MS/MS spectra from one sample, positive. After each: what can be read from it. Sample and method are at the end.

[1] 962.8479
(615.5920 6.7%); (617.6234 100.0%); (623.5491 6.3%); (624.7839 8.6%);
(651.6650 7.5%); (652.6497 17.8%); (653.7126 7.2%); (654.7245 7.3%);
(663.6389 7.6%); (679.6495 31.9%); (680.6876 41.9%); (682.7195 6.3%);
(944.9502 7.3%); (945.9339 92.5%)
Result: Ion formula probably C63H112NO5+. This ion alone may not settle the call. Retention 70.1 min.

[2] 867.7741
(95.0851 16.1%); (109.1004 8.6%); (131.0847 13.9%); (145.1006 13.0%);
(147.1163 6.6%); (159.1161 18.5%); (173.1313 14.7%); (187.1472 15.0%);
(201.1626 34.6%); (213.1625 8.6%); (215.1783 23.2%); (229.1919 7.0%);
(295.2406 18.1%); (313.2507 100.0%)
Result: Ion formula probably C57H103O5+. This scan alone may not settle the call. Estimated probability 0.78. Retention 69.6 min.
Assigned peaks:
- 95.0851: C7H11+
- 109.1004: C8H13+
- 131.0847: C10H11+
- 145.1006: C11H13+
- 147.1163: C11H15+
- 159.1161: C12H15+
- 173.1313: C13H17+
- 187.1472: C14H19+
- 201.1626: C15H21+
- 213.1625: C16H21+
- 215.1783: C16H23+
- 295.2406: C22H31+
- 313.2507: C22H33O+

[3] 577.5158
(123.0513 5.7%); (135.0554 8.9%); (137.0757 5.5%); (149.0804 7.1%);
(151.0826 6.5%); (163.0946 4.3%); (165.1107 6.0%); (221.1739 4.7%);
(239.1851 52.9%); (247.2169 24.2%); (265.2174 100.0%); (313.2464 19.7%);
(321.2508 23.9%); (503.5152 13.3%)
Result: Ion formula probably C37H69O4+. This scan alone may not settle the call. Retention 70.4 min.

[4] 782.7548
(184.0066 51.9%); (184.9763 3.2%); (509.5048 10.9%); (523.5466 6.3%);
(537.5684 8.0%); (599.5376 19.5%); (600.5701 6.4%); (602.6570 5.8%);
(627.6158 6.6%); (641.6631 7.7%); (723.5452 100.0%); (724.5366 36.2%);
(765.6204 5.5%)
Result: Ion formula probably C49H100NO5+. This scan alone may not settle the call. Some main peaks are unassigned, so the spectrum may be mixed. Retention 70.4 min.

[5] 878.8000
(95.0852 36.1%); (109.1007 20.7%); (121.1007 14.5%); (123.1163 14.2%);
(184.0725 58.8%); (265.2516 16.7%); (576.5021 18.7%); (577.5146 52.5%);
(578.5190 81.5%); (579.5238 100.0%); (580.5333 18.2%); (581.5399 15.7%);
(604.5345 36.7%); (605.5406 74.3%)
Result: By mass alone: 123.1163 C9H15+, 121.1007 C9H13+, 109.1007 C8H13+, 95.0852 C7H11+. Retention 69.7 min.

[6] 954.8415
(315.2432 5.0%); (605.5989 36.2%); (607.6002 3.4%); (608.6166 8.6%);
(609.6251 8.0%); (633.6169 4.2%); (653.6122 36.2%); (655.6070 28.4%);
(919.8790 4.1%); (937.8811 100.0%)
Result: Ion formula probably C61H112NO6+. This scan alone may not settle the call. Retention 69.8 min.

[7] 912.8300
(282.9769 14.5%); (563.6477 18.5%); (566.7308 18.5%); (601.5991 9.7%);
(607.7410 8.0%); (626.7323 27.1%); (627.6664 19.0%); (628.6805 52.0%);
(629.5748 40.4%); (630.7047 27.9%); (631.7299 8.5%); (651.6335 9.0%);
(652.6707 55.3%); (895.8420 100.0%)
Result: Ion formula probably C59H110NO5+. This scan alone may not settle the call. Retention 70.4 min.

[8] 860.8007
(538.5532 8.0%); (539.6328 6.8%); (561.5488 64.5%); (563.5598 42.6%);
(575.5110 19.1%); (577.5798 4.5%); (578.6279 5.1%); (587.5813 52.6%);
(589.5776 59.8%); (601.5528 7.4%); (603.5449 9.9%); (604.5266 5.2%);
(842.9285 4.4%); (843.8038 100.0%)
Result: Ion formula probably C55H106NO5+. This scan alone may not settle the call. Estimated probability 0.73. Retention 69.7 min.
Assigned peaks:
- 538.5532: C35H72NO2+
- 601.5528: C40H73O3+
- 604.5266: C38H70NO4+
- 843.8038: C55H105NO4+•

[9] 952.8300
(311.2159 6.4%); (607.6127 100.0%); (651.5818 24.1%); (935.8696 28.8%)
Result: Ion formula probably C61H110NO6+. Class: Glycerolipids. Estimated probability 0.85. Retention 69.9 min.
Assigned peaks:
- 607.6127: C44H79+

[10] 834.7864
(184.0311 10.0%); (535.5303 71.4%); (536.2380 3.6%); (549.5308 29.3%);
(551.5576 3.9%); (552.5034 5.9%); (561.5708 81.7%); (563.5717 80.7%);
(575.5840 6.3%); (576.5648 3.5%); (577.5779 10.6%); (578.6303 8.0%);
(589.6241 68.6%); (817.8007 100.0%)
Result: Ion formula probably C53H104NO5+. Estimated probability 0.76. Retention 69.6 min.
Assigned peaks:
- 563.5717: C38H75O2+
- 589.6241: C41H81O+

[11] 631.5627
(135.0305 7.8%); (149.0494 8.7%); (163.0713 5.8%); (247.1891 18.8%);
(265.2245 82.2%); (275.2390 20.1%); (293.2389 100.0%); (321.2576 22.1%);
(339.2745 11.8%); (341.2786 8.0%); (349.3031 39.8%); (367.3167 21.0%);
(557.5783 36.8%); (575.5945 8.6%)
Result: The ion is C41H75O4+. This scan alone may not settle the call. Some main peaks are unassigned, so the spectrum may be mixed. Retention 70.1 min.

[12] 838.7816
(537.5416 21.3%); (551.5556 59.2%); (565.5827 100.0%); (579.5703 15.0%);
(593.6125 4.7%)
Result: Ion formula probably C52H104NO6+. This scan alone may not settle the call. Retention 70.5 min.

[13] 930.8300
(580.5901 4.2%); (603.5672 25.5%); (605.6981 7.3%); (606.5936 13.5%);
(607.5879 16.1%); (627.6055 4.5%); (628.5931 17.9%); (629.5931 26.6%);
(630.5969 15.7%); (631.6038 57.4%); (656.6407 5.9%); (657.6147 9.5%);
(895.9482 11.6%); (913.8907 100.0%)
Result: Ion formula probably C59H110NO6+. The selected precursor is its M+2 isotope peak. Retention 69.7 min.

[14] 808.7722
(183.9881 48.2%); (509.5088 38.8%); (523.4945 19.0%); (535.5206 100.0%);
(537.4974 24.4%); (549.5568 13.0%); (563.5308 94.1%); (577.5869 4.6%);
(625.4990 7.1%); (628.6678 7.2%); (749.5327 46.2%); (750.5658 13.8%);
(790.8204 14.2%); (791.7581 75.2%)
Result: Ion formula probably C51H102NO5+. This scan alone may not settle the call. Some main peaks are unassigned, so the spectrum may be mixed. Retention 69.8 min.

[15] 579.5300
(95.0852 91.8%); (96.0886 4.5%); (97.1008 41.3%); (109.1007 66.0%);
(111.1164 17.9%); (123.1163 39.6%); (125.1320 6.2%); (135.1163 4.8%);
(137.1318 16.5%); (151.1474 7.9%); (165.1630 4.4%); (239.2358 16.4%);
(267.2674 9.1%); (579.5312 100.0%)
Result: Ion formula probably C37H71O4+. Retention 70.5 min.
Assigned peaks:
- 95.0852: C7H11+
- 97.1008: C7H13+
- 109.1007: C8H13+
- 111.1164: C8H15+
- 123.1163: C9H15+
- 125.1320: C9H17+
- 135.1163: C10H15+
- 137.1318: C10H17+
- 151.1474: C11H19+
- 165.1630: C12H21+
- 239.2358: C16H31O+
- 267.2674: C18H35O+
- 579.5312: C37H71O4+ precursor

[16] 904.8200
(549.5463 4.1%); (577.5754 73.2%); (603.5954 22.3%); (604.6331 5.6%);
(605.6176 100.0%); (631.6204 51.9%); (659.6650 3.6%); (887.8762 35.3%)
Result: Ion formula probably C57H108NO6+. Class: Glycerolipids. The selected precursor is its M+2 isotope peak. Estimated probability 0.89. Retention 69.9 min.

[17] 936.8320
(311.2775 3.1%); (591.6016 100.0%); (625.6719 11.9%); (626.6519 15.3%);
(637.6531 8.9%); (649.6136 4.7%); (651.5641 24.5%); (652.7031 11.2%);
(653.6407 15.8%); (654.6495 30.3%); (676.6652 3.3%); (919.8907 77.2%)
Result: Ion formula probably C61H110NO5+. This scan alone may not settle the call. Retention 70.3 min.

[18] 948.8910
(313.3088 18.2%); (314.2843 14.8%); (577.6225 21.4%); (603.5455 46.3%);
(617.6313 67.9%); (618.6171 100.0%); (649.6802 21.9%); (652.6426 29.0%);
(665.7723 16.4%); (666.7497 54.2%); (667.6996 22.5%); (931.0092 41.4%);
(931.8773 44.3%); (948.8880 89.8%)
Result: Ion formula probably C60H118NO6+. Retention 70.6 min.

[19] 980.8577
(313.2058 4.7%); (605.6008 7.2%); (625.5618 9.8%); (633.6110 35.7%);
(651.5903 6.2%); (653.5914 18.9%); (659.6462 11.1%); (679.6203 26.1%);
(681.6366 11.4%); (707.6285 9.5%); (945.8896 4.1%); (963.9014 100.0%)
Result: Ion formula probably C63H114NO6+. Retention 70.0 min.

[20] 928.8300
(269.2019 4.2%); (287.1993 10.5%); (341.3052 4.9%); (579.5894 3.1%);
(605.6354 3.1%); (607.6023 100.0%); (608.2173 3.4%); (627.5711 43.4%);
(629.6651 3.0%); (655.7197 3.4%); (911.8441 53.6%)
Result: Ion formula probably C59H110NO6+. Class: Glycerolipids. This scan alone may not settle the call. Estimated probability 0.87. Retention 70.3 min.
Assigned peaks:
- 287.1993: C19H27O2+

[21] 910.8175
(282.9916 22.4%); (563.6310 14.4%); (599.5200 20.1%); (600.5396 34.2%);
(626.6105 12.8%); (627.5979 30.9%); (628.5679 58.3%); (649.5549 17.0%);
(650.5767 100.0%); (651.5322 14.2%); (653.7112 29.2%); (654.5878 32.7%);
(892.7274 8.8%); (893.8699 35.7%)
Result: Ion formula probably C59H108NO5+. This scan alone may not settle the call. Retention 69.9 min.

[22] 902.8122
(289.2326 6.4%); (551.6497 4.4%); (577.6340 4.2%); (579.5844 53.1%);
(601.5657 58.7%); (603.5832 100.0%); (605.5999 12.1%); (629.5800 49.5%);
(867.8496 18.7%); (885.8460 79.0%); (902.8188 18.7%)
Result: Ion formula probably C57H108NO6+. Retention 69.8 min.

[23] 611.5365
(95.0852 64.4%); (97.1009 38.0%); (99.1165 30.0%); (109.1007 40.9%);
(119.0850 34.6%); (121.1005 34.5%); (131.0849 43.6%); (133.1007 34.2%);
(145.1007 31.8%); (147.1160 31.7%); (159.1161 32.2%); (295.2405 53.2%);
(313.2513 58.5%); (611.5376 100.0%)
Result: Ion formula probably C41H71O3+. Estimated probability 0.51. Retention 69.6 min.
Assigned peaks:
- 95.0852: C7H11+
- 97.1009: C7H13+
- 99.1165: C7H15+
- 109.1007: C8H13+
- 119.0850: C9H11+
- 121.1005: C9H13+
- 131.0849: C10H11+
- 133.1007: C10H13+
- 145.1007: C11H13+
- 147.1160: C11H15+
- 159.1161: C12H15+
- 295.2405: C22H31+
- 313.2513: C22H33O+
- 611.5376: C41H71O3+ precursor

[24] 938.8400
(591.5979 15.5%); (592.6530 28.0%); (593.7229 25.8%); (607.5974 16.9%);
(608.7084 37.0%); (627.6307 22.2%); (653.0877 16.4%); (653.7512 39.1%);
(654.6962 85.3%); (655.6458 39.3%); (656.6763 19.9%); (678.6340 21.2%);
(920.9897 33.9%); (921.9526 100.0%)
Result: Ion formula probably C61H110NO5+. The selected precursor is its M+2 isotope peak. Retention 70.2 min.

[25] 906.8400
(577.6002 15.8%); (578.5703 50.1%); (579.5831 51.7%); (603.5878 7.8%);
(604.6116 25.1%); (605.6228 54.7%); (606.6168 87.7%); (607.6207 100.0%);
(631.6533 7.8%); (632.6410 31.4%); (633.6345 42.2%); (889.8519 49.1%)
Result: Ion formula probably C57H112NO6+. This scan alone may not settle the call. Estimated probability 0.75. Retention 70.0 min.
Assigned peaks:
- 605.6228: C41H81O2+
- 606.6168: C40H80NO2+

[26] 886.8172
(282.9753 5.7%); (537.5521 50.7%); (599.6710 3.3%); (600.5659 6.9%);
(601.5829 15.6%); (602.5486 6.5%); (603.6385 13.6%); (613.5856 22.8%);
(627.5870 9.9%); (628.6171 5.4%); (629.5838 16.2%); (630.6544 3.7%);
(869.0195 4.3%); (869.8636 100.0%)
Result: Ion formula probably C57H108NO5+. This scan alone may not settle the call. Retention 70.6 min.

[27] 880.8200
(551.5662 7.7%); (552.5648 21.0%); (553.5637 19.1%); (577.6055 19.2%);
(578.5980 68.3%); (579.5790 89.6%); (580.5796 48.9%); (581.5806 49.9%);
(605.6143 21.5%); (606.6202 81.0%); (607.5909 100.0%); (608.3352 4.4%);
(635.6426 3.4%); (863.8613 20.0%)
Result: Ion formula probably C55H108NO6+. The selected precursor is its M+2 isotope peak. Retention 70.3 min.

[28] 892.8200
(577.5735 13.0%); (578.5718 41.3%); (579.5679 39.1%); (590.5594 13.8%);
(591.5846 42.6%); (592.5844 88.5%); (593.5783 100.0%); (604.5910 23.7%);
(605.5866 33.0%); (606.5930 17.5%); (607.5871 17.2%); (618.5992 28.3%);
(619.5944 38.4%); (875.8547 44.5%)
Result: Ion formula probably C56H108NO6+. The selected precursor is its M+2 isotope peak. Retention 69.6 min.

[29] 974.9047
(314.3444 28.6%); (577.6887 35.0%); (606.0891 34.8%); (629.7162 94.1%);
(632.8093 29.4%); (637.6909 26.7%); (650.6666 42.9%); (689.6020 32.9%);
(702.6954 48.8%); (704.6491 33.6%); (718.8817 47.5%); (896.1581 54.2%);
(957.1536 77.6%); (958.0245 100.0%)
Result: Ion formula probably C62H120NO6+. Retention 70.3 min.

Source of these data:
Source: Homo sapiens
Acquired on: LTQ Orbitrap Velos
Study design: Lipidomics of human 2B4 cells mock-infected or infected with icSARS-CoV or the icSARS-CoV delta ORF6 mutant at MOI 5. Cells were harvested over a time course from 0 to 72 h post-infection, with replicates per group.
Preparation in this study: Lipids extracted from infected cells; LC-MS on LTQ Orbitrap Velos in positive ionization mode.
Treatment: icSARS-CoV infection
Method: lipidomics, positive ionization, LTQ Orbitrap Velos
Time: 48 h post-infection
Strain: 2B4
Dose: MOI 5
Material: cells
Title: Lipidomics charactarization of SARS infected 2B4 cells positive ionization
Tags: proteomics
Accession: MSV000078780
